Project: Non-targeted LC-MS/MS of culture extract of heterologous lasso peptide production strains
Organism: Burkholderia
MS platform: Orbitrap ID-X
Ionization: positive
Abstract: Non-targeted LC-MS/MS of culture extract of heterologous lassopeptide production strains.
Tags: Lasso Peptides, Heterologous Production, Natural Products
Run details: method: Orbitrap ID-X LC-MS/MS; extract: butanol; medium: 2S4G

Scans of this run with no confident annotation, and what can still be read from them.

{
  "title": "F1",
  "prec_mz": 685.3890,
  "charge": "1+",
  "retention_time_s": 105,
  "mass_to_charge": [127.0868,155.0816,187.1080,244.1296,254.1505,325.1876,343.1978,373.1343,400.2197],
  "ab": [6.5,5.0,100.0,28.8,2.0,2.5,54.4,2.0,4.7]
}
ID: Fragment formulas: 400.2197 C17H30N5O6+, 244.1296 C10H18N3O4+, 187.1080 C8H15N2O3+, 155.0816 C7H11N2O2+, 127.0868 C6H11N2O+. Best ion formula, uncertain: C30H53N8O10+. Estimated probability 0.75.

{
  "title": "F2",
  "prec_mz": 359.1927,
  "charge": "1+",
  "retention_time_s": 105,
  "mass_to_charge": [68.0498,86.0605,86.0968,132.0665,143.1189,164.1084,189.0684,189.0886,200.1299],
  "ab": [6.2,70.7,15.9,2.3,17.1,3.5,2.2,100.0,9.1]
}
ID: Fragments with one fitting formula: 86.0968 C5H12N+, 86.0605 C4H8NO+, 68.0498 C4H6N+. Often a marker: 86.0968 (leucine or isoleucine immonium); isomers are possible. No formula scored well. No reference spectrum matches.

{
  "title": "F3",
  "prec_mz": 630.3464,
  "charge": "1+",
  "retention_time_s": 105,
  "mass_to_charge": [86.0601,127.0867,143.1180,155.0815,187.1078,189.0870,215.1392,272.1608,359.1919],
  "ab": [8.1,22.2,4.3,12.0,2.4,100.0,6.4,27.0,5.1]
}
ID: Fragments with one fitting formula: 155.0815 C7H11N2O2+, 127.0867 C6H11N2O+, 86.0601 C4H8NO+. No formula scored well. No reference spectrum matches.

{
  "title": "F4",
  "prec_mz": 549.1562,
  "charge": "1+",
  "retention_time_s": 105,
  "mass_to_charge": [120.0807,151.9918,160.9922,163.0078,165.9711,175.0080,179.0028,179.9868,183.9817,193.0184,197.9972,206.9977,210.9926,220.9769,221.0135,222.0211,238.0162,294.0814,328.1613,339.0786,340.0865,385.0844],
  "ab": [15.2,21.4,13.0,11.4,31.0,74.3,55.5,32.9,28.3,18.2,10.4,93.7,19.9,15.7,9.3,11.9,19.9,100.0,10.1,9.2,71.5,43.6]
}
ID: Fragments with one fitting formula: 120.0807 C8H10N+. Often a marker: 120.0807 (phenylalanine immonium); isomers are possible. No formula scored well. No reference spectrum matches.

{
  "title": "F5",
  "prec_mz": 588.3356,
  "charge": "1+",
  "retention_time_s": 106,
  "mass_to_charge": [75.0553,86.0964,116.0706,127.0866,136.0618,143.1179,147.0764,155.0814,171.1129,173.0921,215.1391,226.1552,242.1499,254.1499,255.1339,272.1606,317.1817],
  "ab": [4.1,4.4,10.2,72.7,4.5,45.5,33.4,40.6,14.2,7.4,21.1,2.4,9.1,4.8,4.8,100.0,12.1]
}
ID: Fragments with one fitting formula: 171.1129 C8H15N2O2+, 155.0814 C7H11N2O2+, 147.0764 C5H11N2O3+, 143.1179 C7H15N2O+, 127.0866 C6H11N2O+. No formula scored well. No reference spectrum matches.

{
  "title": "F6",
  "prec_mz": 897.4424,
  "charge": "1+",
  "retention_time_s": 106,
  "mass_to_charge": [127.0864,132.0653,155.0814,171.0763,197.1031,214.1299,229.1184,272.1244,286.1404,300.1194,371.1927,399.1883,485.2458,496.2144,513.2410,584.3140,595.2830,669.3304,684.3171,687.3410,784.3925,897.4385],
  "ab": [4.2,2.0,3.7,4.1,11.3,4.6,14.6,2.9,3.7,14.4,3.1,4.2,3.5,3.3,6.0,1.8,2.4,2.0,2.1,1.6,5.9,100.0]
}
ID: Fragments with one fitting formula: 171.0763 C7H11N2O3+, 155.0814 C7H11N2O2+, 132.0653 C5H10NO3+, 127.0864 C6H11N2O+. No formula scored well. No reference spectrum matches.

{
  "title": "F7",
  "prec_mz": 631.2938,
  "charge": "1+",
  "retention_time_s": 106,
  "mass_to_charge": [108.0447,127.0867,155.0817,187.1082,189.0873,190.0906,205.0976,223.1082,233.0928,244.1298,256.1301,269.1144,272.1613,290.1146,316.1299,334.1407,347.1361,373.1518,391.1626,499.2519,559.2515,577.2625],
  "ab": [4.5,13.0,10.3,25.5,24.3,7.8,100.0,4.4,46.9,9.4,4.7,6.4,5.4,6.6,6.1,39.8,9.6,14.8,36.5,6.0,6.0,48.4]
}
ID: Precursor loses 3 H2O to 577.2625. Fragments with one fitting formula: 155.0817 C7H11N2O2+, 127.0867 C6H11N2O+. No formula scored well. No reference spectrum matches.

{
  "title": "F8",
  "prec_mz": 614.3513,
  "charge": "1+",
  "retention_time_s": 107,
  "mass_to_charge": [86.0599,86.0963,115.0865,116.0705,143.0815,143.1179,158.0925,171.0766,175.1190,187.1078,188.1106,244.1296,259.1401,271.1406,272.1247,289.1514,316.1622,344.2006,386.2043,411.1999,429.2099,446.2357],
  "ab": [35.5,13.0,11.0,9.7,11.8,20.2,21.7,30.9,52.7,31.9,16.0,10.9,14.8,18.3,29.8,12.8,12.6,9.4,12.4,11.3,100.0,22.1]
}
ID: Fragments with one fitting formula: 171.0766 C7H11N2O3+, 158.0925 C6H12N3O2+, 143.1179 C7H15N2O+, 86.0963 C5H12N+, 86.0599 C4H8NO+. No formula scored well. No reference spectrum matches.

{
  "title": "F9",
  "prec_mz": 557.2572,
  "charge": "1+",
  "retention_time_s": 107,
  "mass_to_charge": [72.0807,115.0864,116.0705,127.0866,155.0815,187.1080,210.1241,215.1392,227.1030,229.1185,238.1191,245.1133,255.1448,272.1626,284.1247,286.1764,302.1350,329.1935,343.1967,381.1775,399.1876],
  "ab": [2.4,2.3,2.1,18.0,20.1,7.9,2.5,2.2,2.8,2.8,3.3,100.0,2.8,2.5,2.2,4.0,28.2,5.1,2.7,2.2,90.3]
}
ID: Fragments with one fitting formula: 155.0815 C7H11N2O2+, 127.0866 C6H11N2O+. Formula candidates: C23H37N6O10+ (score 0.47, explains 100%). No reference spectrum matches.

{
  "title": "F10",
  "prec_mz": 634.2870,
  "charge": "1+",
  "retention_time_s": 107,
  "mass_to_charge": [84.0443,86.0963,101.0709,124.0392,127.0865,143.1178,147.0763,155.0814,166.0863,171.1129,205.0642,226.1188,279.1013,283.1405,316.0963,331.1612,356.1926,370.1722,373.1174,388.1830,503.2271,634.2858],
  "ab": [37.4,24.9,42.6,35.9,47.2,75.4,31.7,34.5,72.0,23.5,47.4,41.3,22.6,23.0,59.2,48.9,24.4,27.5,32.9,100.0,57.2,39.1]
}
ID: Fragments with one fitting formula: 143.1178 C7H15N2O+, 127.0865 C6H11N2O+, 124.0392 C6H6NO2+, 101.0709 C4H9N2O+, 84.0443 C4H6NO+. Often a marker: 84.0443 (glutamate or glutamine fragment); isomers are possible. No formula scored well. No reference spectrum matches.

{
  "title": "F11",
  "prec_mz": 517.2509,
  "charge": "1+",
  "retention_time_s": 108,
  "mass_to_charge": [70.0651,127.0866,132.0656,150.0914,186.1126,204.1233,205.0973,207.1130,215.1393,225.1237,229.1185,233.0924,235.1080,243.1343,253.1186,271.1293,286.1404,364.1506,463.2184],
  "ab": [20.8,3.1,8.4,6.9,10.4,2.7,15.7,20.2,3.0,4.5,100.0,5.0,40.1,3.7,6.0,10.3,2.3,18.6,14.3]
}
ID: Precursor loses 3 H2O to 463.2184. Fragments with one fitting formula: 150.0914 C9H12NO+, 132.0656 C5H10NO3+, 70.0651 C4H8N+. Often a marker: 70.0651 (proline immonium); isomers are possible. Formula candidates: C22H37N4O10+ (score 0.34, explains 100%). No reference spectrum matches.

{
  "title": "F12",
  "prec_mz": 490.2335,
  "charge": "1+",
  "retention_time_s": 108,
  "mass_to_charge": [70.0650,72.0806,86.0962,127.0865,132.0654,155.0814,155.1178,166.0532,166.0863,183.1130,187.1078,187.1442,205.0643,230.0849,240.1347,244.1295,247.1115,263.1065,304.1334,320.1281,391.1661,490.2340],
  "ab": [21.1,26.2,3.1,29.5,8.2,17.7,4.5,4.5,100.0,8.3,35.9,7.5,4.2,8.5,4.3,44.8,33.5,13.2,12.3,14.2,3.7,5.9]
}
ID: Fragments with one fitting formula: 155.0814 C7H11N2O2+, 132.0654 C5H10NO3+, 127.0865 C6H11N2O+, 72.0806 C4H10N+, 70.0650 C4H8N+. Often a marker: 70.0650 (proline immonium); isomers are possible. Formula candidates: C28H32N3O5+ (score 0.12, explains 100%). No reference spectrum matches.

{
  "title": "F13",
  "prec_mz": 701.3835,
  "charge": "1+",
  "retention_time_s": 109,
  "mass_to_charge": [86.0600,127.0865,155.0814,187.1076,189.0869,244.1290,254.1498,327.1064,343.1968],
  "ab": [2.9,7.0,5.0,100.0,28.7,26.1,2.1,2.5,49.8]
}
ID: Fragments with one fitting formula: 155.0814 C7H11N2O2+, 127.0865 C6H11N2O+. Formula candidates: C39H50FN6O5+ (score 0.23, explains 100%). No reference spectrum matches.

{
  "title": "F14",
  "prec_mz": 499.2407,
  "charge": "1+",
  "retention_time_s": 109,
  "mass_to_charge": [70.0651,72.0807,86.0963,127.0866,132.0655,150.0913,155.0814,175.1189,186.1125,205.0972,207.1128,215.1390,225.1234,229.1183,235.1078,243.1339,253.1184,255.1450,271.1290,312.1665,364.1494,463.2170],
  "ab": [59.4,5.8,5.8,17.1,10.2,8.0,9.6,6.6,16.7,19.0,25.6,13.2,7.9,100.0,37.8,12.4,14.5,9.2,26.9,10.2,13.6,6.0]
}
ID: Fragments with one fitting formula: 155.0814 C7H11N2O2+, 150.0913 C9H12NO+, 132.0655 C5H10NO3+, 127.0866 C6H11N2O+, 70.0651 C4H8N+. Often a marker: 70.0651 (proline immonium); isomers are possible. Formula candidates: C22H35N4O9+ (score 0.38, explains 97%). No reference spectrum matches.

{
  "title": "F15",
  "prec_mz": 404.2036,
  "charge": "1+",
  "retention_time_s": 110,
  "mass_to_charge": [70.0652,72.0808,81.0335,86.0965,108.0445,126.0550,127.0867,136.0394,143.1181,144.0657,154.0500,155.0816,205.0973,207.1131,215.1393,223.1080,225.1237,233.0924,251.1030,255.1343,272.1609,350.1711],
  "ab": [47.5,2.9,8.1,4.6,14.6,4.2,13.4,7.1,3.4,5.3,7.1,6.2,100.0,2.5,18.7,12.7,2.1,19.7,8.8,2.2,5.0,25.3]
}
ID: Precursor loses 3 H2O to 350.1711. Fragments with one fitting formula: 154.0500 C7H8NO3+, 127.0867 C6H11N2O+, 108.0445 C6H6NO+, 81.0335 C5H5O+, 70.0652 C4H8N+. Often a marker: 70.0652 (proline immonium); isomers are possible. Formula candidates: C17H30N3O8+ (score 0.37, explains 89%). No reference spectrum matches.

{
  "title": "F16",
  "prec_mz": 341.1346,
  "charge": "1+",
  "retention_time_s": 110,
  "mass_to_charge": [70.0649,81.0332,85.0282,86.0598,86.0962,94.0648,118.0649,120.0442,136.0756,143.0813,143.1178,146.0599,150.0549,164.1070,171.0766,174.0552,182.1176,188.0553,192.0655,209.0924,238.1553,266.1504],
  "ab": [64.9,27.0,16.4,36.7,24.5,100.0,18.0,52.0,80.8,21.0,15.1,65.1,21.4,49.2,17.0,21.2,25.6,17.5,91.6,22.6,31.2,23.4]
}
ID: Precursor loses C5H8O4 to 209.0924. Best ion formula, uncertain: C15H21N2O7+. Estimated probability 0.59.

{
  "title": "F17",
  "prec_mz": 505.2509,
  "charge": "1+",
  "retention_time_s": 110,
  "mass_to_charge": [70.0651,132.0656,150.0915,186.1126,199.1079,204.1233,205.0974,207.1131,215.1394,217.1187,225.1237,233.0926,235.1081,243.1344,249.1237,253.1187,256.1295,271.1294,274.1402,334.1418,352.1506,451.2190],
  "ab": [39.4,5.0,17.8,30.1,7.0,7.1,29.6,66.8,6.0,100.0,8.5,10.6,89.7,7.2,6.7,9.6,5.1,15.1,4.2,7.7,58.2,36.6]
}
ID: Precursor loses 3 H2O to 451.2190. Fragments with one fitting formula: 150.0915 C9H12NO+, 132.0656 C5H10NO3+, 70.0651 C4H8N+. Often a marker: 70.0651 (proline immonium); isomers are possible. Formula candidates: C21H37N4O10+ (score 0.32, explains 100%). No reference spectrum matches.

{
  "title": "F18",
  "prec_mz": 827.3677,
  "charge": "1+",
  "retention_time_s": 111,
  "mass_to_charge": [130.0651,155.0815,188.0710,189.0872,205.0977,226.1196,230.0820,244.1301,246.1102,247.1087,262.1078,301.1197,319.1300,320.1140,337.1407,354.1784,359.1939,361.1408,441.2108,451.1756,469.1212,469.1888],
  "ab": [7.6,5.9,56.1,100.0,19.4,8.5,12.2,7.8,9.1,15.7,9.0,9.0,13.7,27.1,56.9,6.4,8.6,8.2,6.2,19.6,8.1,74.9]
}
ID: Fragments with one fitting formula: 155.0815 C7H11N2O2+, 130.0651 C9H8N+. No formula scored well. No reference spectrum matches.

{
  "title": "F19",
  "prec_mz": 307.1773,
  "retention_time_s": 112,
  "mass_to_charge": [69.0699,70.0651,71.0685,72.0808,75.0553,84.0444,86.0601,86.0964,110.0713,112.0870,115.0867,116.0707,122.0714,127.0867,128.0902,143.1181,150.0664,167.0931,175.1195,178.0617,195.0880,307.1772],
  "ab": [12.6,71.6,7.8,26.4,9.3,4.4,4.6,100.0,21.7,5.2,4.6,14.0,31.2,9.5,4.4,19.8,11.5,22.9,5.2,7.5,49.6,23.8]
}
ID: Best ion formula, uncertain: C15H23N4O3+. This scan alone may not settle the call. Estimated probability 0.76.

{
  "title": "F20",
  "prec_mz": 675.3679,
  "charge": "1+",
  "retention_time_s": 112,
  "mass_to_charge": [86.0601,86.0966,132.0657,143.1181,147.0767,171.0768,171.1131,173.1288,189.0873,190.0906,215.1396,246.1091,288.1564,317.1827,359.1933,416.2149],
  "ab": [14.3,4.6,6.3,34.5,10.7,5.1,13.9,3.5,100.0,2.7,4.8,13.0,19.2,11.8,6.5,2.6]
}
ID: Fragments with one fitting formula: 171.1131 C8H15N2O2+, 147.0767 C5H11N2O3+, 143.1181 C7H15N2O+, 132.0657 C5H10NO3+, 86.0601 C4H8NO+. No formula scored well. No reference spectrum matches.

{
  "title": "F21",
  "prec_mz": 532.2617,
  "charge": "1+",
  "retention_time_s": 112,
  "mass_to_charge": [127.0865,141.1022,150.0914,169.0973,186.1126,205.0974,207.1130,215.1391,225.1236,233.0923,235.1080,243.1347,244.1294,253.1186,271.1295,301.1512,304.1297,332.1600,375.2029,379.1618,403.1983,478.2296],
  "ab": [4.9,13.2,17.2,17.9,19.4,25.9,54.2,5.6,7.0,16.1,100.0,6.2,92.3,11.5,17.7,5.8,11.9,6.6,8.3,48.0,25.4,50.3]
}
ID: Precursor loses 3 H2O to 478.2296. Fragments: 244.1294 C10H18N3O4+, 235.1080 C12H15N2O3+. Best ion formula, uncertain: C22H38N5O10+. Estimated probability 0.75.

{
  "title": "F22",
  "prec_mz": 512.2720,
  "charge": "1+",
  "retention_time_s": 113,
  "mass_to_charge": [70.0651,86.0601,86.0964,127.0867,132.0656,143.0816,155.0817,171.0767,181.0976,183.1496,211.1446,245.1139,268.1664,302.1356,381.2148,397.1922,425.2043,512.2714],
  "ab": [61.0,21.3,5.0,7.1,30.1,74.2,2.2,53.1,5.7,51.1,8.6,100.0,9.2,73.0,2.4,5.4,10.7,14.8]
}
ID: Fragments: 245.1139 C10H17N2O5+, 143.0816 C6H11N2O2+. Best ion formula, uncertain: C23H38N5O8+. Estimated probability 0.51.
